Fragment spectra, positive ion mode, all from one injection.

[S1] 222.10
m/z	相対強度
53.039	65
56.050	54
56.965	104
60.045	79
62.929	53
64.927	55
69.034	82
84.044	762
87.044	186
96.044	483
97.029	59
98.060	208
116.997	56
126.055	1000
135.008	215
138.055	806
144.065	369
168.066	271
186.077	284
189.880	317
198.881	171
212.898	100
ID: Low-mass fragments fit 168.066 C8H10NO3+, 98.060 C5H8NO+, 87.044 C4H7O2+, 84.044 C4H6NO+, 69.034 C4H5O+, 60.045 C2H6NO+, 56.050 C3H6N+, 53.039 C4H5+. No formula scored well. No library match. Retention time: 640 s.

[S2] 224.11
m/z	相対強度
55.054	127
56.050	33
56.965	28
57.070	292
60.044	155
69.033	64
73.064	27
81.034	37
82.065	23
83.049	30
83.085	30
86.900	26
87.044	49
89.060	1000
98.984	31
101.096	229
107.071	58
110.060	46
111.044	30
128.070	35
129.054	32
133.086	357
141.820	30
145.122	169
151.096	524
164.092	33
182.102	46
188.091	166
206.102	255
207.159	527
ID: Low-mass fragments fit 69.033 C4H5O+, 60.044 C2H6NO+, 57.070 C4H9+, 55.054 C4H7+. No formula scored well. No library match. Retention time: 643 s.

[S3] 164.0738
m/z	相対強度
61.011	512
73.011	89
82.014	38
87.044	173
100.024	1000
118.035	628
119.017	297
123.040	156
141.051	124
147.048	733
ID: Low-mass fragments fit 87.044 C4H7O2+. No formula scored well. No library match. Retention time: 642 s.

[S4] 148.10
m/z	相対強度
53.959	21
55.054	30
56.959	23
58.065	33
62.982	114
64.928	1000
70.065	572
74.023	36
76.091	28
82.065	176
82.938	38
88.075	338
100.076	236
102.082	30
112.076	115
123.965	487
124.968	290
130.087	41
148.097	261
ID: Low-mass fragments fit 82.065 C5H8N+. No formula scored well. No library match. Retention time: 646 s.

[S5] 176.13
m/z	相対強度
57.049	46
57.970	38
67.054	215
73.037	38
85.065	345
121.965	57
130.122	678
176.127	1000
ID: Low-mass fragments fit 85.065 C5H9O+. No formula scored well. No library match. Retention time: 649 s.

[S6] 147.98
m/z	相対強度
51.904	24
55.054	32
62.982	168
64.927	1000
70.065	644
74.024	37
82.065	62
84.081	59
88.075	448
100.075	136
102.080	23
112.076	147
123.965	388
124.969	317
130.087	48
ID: Likely inorganic or metal-containing ion. A better scan would help confirm this. Estimated probability 0.78. Retention time: 647 s.

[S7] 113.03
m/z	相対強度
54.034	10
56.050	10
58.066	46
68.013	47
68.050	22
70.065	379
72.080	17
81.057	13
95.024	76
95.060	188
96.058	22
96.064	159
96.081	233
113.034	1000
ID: Low-mass fragments fit 68.050 C4H6N+. No formula scored well. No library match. Retention time: 643 s.

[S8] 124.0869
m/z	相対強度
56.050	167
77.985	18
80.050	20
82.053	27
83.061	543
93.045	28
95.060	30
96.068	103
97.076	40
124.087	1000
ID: Low-mass fragments fit 97.076 C5H9N2+, 95.060 C5H7N2+, 93.045 C5H5N2+, 83.061 C4H7N2+, 56.050 C3H6N+. No formula scored well. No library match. Retention time: 647 s.

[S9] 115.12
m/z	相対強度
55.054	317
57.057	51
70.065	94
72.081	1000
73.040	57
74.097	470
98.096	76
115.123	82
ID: No formula scored well. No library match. Retention time: 644 s.

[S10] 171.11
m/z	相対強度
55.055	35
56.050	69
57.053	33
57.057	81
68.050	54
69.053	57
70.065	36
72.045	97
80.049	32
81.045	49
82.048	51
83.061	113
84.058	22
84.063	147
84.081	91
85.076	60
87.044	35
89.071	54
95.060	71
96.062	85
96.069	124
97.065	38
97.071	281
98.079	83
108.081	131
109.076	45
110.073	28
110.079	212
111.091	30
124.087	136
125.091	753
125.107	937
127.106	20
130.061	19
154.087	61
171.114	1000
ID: Low-mass fragments fit 124.087 C6H10N3+, 95.060 C5H7N2+, 89.071 C3H9N2O+. No formula scored well. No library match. Retention time: 648 s.

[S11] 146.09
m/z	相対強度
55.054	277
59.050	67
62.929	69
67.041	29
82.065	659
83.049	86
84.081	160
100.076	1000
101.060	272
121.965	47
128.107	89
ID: No formula scored well. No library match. Retention time: 648 s.

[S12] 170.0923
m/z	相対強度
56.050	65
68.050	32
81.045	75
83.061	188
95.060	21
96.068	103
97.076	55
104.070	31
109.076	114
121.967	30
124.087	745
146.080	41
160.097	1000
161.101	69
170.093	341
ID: Low-mass fragments fit 124.087 C6H10N3+, 109.076 C6H9N2+, 97.076 C5H9N2+, 83.061 C4H7N2+, 81.045 C4H5N2+, 56.050 C3H6N+. No formula scored well. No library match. Retention time: 641 s.

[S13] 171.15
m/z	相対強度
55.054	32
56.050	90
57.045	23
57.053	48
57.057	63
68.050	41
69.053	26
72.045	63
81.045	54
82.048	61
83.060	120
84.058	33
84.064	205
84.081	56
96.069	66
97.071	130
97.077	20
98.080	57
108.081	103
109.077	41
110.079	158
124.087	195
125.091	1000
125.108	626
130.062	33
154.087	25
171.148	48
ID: Low-mass fragments fit 125.108 C7H13N2+, 84.081 C5H10N+, 83.060 C4H7N2+, 72.045 C3H6NO+, 56.050 C3H6N+. No formula scored well. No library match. Retention time: 642 s.

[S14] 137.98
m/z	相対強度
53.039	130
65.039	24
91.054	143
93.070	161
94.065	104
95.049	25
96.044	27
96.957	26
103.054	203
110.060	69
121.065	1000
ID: No formula scored well. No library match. Retention time: 643 s.

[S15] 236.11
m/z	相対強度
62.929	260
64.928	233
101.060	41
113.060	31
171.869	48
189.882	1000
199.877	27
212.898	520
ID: Likely inorganic or metal-containing ion. Estimated probability 0.80. Retention time: 642 s.

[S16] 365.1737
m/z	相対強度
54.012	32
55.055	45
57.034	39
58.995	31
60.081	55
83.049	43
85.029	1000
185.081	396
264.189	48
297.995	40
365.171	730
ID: Low-mass fragments fit 85.029 C4H5O2+, 60.081 C3H10N+. No formula scored well. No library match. Retention time: 647 s.

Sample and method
Organism: Homo sapiens
Mass spectrometer: Q Exactive
Preparation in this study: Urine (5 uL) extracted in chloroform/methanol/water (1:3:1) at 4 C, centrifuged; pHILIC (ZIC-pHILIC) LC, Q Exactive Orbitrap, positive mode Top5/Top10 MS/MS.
Run details: clinical group: resistant hypertension patients; material: urine; extract: chloroform/methanol/water (1:3:1); method: pHILIC, Q Exactive, positive mode MS/MS; smoking: NonSmoker
Data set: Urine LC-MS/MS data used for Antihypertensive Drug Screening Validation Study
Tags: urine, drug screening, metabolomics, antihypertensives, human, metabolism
